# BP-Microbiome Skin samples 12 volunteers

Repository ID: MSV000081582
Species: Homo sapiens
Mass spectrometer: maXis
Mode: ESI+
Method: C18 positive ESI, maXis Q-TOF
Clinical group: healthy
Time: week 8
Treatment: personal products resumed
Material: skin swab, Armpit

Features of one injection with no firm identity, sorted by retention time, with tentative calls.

{"spectrumId": 1, "selectedIonMz": 303.1226, "rtS": 136, "mz_values": [86.0957,91.0569,105.0333,105.0578,107.0517,113.0583,130.0521,136.8327,137.0597,138.0641,147.0746,149.0557,153.0675,174.9570,181.0655,208.1016,241.0894,244.1286,253.0894,256.1185,267.1143,273.1096,274.8763,275.1202,282.1114,284.2657,285.1176,285.1849,285.9137,301.1913,301.2155], "intensity_values": [6,8,7,7,7,6,4,4,100,13,7,5,6,6,7,6,12,4,5,7,4,9,6,6,6,7,3,8,4,7,4], "assignment": ["","","C7H5O+","","","C6H9O2+","","","C8H9O2+","","","","","","C13H9O+","","","","","","","C16H17O4+ (CH2O lost)","","","","","","","","",""]}
Interpretation: Best ion formula, uncertain: C17H19O5+.

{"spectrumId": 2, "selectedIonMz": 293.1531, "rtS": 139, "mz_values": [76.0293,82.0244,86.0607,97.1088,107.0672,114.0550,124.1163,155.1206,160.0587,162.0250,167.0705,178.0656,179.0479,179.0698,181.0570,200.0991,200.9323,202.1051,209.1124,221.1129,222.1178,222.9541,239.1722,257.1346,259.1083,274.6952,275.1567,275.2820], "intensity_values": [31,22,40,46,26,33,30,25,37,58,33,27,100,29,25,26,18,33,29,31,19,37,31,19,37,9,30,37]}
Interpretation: Best ion formula, uncertain: C12H25N2O4S+. A better scan would help confirm this.

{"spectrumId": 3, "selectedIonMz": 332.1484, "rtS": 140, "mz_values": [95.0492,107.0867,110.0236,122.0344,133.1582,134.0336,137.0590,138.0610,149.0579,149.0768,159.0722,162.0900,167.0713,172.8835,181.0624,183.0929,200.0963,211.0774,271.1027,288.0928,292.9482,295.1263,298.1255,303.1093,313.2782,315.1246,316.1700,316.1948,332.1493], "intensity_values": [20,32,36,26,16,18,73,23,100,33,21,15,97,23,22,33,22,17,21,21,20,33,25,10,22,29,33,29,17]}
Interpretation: Best ion formula, uncertain: C18H22NO5+. Much of the strong signal is not assigned to this ion.

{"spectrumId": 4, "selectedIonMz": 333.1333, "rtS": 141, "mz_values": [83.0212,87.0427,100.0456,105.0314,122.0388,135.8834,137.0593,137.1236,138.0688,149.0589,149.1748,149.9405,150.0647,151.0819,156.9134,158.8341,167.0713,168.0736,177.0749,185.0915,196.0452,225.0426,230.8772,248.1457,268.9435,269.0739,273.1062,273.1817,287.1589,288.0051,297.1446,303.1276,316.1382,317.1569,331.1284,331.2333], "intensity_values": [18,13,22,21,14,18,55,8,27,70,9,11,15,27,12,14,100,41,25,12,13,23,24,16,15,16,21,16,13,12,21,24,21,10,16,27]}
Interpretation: Best ion formula, uncertain: C18H21O6+. Much of the strong signal is not assigned to this ion.

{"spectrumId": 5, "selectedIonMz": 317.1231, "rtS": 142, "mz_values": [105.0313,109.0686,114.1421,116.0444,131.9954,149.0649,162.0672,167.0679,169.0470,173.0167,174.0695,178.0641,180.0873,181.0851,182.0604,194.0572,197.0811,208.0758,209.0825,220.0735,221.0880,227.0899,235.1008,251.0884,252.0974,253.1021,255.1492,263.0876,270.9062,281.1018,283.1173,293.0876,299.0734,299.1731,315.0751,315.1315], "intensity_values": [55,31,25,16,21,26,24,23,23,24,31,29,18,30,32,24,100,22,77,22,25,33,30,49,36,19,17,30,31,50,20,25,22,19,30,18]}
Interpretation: Best ion formula, uncertain: C14H21O8+. A better scan would help confirm this. Much of the strong signal is not assigned to this ion.

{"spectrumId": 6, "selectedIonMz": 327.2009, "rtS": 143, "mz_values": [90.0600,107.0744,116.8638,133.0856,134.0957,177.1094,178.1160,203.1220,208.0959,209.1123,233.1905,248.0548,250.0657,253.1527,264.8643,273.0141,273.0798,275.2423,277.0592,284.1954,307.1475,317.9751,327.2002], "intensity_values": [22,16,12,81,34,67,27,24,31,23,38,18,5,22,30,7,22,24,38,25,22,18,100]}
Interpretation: heptaethylene glycol, OCCOCCOCCOCCOCCOCCOCCO; C14H30O8, [M+H]+. No standard was run. Much of the strong signal is not assigned to this ion.

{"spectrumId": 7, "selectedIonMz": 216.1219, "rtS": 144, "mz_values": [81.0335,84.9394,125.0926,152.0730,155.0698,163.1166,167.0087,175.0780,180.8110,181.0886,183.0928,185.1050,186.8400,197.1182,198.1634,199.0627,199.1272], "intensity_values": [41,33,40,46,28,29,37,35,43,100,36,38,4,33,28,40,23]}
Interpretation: Best ion formula, uncertain: C10H18NO4+. A better scan would help confirm this. Much of the strong signal is not assigned to this ion.

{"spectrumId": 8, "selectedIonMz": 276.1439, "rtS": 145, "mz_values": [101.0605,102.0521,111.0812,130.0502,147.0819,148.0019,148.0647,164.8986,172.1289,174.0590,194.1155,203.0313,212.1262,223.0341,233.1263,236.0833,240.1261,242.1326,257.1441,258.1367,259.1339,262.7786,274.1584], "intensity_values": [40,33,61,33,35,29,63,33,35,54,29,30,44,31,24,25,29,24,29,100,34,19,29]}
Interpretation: Ion formula C12H22NO6+; adduct and structure open. A better scan would help confirm this.

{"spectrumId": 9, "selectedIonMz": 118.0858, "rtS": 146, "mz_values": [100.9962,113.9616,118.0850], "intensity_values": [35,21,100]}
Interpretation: Best ion formula, uncertain: C5H12NO2+. A better scan would help confirm this.

{"spectrumId": 10, "selectedIonMz": 129.0910, "rtS": 154, "mz_values": [83.0842,87.0780,111.0798,112.0829,129.0914], "intensity_values": [14,17,15,11,100], "assignment": ["C6H11+ (CH2O2 lost)","","C7H11O+ (H2O lost)","","C7H13O2+ (precursor)"]}
Interpretation: Likely formula C7H12O2 ([M+H]+, ion C7H13O2+).
Candidates for C7H12O2 [M+H]+, with the chance of each: 5-propyloxolan-2-one, CCCC1CCC(=O)O1, p=0.13; 2,3-heptanedione, CCCCC(=O)C(C)=O, p=0.04; beta-EMGBL, CCC1(C)COC(=O)C1, p=0.04; 3,3-dimethylpentane-2,4-dione, CC(=O)C(C)(C)C(C)=O, p=0.04; 5-Methylhexane-2,3-dione, CC(=O)C(=O)CC(C)C, p=0.03; something else, p=0.72

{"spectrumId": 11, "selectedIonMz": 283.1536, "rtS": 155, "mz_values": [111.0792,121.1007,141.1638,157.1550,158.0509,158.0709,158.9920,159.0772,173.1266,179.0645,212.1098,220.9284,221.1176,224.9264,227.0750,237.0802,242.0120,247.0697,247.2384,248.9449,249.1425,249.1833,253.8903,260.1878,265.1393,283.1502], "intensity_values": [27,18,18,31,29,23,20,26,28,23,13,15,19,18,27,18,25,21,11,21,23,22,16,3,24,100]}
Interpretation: Losses from the precursor: C6H10O5 to 121.1007. Small ions: 141.1638 C10H21+. Formula: undetermined. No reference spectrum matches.

{"spectrumId": 12, "selectedIonMz": 445.2064, "rtS": 156, "mz_values": [93.0711,111.0414,117.0789,121.0701,123.0775,129.1018,135.0782,153.0897,155.1058,157.1126,159.1173,165.0851,172.0898,175.0702,176.0761,179.0352,187.1164,189.0901,191.0617,193.0871,194.0879,201.1292,205.1215,211.1103,217.1269,229.1376,235.1374,247.1318,248.1425,265.1424,266.1461,297.0452,332.1420,363.1953,370.8729,402.8412], "intensity_values": [10,7,7,6,6,5,5,6,5,4,5,6,5,4,5,6,6,5,5,5,9,5,6,6,7,6,4,21,6,100,15,5,4,5,5,5], "assignment": ["C7H9+","","","","","","","C9H13O2+","C9H15O2+","","C12H15+","","","","","C9H7O4+","","C12H13O2+","","C11H13O3+","","","C13H17O2+","C15H15O+","","","","C15H19O3+","","C15H21O4+","","","","","",""]}
Interpretation: Likely formula C21H32O10 ([M+H]+, ion C21H33O10+).
Candidates for C21H32O10 [M+H]+, with the chance of each: dihydrophaseic acid 4-O-glucoside, CC(C=CC1(O)C2(C)COC1(C)CC(OC1OC(CO)C(O)C(O)C1O)C2)=CC(=O)O, p=0.43; something else, p=0.57

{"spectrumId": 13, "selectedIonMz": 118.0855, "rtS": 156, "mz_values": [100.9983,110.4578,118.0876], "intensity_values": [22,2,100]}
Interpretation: Best ion formula, uncertain: C5H12NO2+. A better scan would help confirm this.

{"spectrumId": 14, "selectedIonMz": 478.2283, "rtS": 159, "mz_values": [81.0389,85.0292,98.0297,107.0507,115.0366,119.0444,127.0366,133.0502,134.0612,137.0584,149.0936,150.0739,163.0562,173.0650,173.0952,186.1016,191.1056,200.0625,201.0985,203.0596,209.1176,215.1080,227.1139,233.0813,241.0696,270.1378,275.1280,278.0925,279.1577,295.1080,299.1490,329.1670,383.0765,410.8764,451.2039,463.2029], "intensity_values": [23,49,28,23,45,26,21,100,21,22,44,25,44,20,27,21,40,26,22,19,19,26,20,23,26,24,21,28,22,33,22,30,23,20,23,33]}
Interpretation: Ion formula C21H36NO11+; adduct and structure open.

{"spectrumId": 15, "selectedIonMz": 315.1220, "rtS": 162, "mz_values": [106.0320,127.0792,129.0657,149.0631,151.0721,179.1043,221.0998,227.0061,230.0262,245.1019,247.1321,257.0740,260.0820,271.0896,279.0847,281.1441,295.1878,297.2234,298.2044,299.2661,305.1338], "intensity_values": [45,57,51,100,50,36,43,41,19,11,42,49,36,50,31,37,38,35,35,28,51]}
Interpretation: Best ion formula, uncertain: C18H19O5+. This ion alone may not settle the call. Much of the strong signal is not assigned to this ion.

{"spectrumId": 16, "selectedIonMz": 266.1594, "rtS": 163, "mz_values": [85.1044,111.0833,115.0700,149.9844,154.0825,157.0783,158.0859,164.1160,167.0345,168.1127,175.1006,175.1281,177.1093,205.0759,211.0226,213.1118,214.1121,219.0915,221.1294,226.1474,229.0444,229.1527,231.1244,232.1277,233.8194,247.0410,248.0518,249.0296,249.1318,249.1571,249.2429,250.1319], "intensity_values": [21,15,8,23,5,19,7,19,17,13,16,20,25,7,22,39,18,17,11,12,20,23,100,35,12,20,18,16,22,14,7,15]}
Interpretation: Best ion formula, uncertain: C11H24NO6+. A better scan would help confirm this. Much of the strong signal is not assigned to this ion.
